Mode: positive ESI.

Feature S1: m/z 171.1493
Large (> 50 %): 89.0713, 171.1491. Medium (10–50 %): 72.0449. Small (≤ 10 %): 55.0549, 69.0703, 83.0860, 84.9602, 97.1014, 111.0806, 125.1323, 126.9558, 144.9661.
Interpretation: Tentatively 3-Cyclohexyl-1,1-dimethylurea, CN(C)C(=O)NC1CCCCC1 (C9H18N2O, [M+H]+). (p = 0.62). It comes off at 737 s.
Peak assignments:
55.0549 C4H7+
69.0703 C5H9+
72.0449 C3H6NO+
83.0860 C6H11+
89.0713 C3H9N2O+
97.1014 C7H13+
171.1491 C9H19N2O+ precursor
Ranked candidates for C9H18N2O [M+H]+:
3-Cyclohexyl-1,1-dimethylurea, CN(C)C(=O)NC1CCCCC1: 0.62
something else: 0.38

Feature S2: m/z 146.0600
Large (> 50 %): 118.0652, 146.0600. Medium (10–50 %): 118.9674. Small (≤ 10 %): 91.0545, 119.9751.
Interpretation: The ion is C9H8NO+. A better scan would help confirm this. (p = 0.97). It comes off at 738 s.
Peak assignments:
118.0652 C8H8N+
146.0600 C9H8NO+ precursor

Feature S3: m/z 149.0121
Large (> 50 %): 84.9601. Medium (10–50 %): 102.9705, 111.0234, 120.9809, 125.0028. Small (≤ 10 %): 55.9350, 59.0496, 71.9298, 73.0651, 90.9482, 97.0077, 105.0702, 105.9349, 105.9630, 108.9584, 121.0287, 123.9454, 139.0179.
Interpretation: Likely calcium adduct ion: CaC3H9O4+. (p = 0.72). It comes off at 741 s.

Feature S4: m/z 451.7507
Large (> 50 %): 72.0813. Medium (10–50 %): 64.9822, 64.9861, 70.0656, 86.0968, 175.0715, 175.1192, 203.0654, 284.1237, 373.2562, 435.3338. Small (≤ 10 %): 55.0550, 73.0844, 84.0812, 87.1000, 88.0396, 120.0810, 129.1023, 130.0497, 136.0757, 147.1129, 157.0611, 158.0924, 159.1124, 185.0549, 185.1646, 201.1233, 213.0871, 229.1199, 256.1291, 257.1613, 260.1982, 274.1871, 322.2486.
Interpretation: Fragments with one fitting formula: 157.0611 C6H9N2O3+, 147.1129 C6H15N2O2+, 136.0757 C8H10NO+, 129.1023 C6H13N2O+, 86.0968 C5H12N+, 72.0813 C4H10N+, 70.0656 C4H8N+, 55.0550 C4H7+. Commonly read as 86.0968 (leucine or isoleucine immonium), though other structures fit. It comes off at 743 s.

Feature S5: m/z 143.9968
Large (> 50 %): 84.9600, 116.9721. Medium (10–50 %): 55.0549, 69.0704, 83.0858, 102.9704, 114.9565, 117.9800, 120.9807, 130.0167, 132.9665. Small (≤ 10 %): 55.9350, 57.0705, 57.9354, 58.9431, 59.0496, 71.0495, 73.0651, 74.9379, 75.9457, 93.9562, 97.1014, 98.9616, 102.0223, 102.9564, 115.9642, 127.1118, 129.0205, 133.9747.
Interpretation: Likely inorganic or metal-containing ion. (p = 0.80). It comes off at 744 s.

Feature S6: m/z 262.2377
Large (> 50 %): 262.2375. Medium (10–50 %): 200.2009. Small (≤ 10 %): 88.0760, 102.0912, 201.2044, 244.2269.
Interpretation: Tentatively 2-[2-(2-hydroxyethoxy)ethyl-octylamino]ethanol, CCCCCCCCN(CCO)CCOCCO (C14H31NO3, [M+H]+). (p = 0.59). It comes off at 744 s.
Peak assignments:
88.0760 C4H10NO+
102.0912 C5H12NO+
200.2009 C12H26NO+
244.2269 C14H30NO2+
262.2375 C14H32NO3+ precursor
Ranked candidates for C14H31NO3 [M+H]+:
2-[2-(2-hydroxyethoxy)ethyl-octylamino]ethanol, CCCCCCCCN(CCO)CCOCCO: 0.59
something else: 0.41

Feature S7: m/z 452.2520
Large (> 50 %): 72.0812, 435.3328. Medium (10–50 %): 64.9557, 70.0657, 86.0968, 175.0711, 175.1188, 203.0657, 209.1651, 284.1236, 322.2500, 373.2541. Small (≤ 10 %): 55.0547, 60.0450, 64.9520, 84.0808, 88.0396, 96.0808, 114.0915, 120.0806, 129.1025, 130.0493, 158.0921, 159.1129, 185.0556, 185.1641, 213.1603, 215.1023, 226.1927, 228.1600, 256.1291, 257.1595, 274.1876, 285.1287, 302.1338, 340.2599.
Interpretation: Fragments with one fitting formula: 129.1025 C6H13N2O+, 88.0396 C3H6NO2+, 86.0968 C5H12N+, 72.0812 C4H10N+, 70.0657 C4H8N+, 55.0547 C4H7+. Commonly read as 86.0968 (leucine or isoleucine immonium), though other structures fit. It comes off at 744 s.

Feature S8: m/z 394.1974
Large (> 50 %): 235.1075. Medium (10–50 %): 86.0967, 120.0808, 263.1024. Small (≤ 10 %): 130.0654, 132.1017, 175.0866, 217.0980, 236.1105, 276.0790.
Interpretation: C19H28N3O6+; most likely C19H27N3O6 as [M+H]+. No structure assigned. (p = 0.99). It comes off at 746 s.
Peak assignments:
86.0967 C5H12N+
120.0808 C8H10N+
132.1017 C6H14NO2+
175.0866 C10H11N2O+
217.0980 C12H13N2O2+
235.1075 C12H15N2O3+
263.1024 C13H15N2O4+
Ranked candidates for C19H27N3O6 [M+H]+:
Asp-Phe-Leu, CC(C)CC(NC(=O)C(Cc1ccccc1)NC(=O)C(N)CC(=O)O)C(=O)O: 0.30
Asp-Phe-Ile, CCC(C)C(NC(=O)C(Cc1ccccc1)NC(=O)C(N)CC(=O)O)C(=O)O: 0.18
something else: 0.52

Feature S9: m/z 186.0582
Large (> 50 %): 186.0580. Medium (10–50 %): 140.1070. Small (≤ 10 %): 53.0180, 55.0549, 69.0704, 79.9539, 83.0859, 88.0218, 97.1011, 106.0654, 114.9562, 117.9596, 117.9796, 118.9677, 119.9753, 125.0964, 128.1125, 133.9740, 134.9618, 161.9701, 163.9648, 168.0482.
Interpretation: Neutral losses: H2O to 168.0482. Fragments with one fitting formula: 106.0654 C7H8N+, 83.0859 C6H11+, 69.0704 C5H9+, 55.0549 C4H7+. It comes off at 746 s.

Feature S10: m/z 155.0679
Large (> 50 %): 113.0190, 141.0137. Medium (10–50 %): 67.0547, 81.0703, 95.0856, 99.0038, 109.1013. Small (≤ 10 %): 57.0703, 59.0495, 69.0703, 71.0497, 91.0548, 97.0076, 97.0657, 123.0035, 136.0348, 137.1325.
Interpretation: Best ion formula, uncertain: C6H12NaO3+. This spectrum alone may not be enough to confirm it. Much of the strong signal is not assigned to this ion. It comes off at 752 s.

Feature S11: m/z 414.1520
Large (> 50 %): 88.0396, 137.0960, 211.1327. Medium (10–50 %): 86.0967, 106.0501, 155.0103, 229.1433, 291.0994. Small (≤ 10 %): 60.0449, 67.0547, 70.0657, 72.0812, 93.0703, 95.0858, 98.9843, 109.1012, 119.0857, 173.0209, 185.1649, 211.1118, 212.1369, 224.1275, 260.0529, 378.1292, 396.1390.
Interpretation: Tentatively the lipid LPS 9:1;O (C15H28NO10P, [M+H]+). (p = 0.74). It comes off at 756 s.
Peak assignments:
60.0449 C2H6NO+
70.0657 C4H8N+
72.0812 C4H10N+
86.0967 C5H12N+
88.0396 C3H6NO2+
93.0703 C7H9+
95.0858 C7H11+
98.9843 H4O4P+
106.0501 C3H8NO3+
109.1012 C8H13+
119.0857 C9H11+
137.0960 C9H13O+
155.0103 C3H8O5P+
173.0209 C3H10O6P+
211.1327 C12H19O3+
229.1433 C12H21O4+
260.0529 C6H15NO8P+
291.0994 C12H20O6P+

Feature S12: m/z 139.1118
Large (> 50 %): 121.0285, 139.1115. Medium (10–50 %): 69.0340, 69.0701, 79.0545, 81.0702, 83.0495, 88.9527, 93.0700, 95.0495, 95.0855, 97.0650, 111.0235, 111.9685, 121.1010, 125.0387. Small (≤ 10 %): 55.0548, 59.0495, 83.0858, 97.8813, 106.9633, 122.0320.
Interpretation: The ion is C9H15O+. (p = 1.00). It comes off at 761 s.
Peak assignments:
55.0548 C4H7+
59.0495 C3H7O+
69.0340 C4H5O+
69.0701 C5H9+
79.0545 C6H7+
81.0702 C6H9+
83.0495 C5H7O+
83.0858 C6H11+
93.0700 C7H9+
95.0495 C6H7O+
95.0855 C7H11+
97.0650 C6H9O+
121.1010 C9H13+
139.1115 C9H15O+ precursor

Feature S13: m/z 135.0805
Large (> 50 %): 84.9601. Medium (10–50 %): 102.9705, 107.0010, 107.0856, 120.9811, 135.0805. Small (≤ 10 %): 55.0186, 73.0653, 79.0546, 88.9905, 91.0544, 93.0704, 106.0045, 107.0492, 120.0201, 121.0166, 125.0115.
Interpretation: Best ion formula, uncertain: C9H11O+. A better scan would help confirm this. Much of the strong signal is not assigned to this ion. It comes off at 763 s.

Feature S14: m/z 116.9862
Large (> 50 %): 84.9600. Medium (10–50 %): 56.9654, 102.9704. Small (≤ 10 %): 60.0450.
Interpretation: Likely inorganic or metal-containing ion. (p = 0.80). It comes off at 765 s.

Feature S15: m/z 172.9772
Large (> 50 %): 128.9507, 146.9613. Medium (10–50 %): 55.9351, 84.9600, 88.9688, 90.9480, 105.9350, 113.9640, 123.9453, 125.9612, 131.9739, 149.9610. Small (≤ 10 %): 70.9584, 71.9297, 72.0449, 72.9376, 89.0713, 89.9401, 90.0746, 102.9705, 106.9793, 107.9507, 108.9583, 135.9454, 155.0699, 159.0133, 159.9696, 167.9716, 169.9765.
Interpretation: Likely inorganic or metal-containing ion. (p = 0.80). It comes off at 765 s.

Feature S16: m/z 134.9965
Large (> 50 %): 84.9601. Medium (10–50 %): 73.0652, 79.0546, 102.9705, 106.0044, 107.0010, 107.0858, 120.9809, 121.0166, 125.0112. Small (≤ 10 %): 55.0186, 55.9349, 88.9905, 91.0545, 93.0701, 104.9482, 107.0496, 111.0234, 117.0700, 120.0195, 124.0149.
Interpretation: Likely metal adduct ion. (p = 0.83). It comes off at 765 s.

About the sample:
Organism: Pavona decussata
Acquired on: ThermoTM Q-ExactiveTM mass spectrometer
Preparation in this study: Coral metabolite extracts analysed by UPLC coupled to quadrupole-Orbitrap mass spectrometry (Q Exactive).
Study design: Thermal stress bleaching of the coral Pavona decussata was modelled by heating aquarium water from 26 C to 35 C. Metabolite extracts were compared between groups by LC-MS.
Material: coral
Study: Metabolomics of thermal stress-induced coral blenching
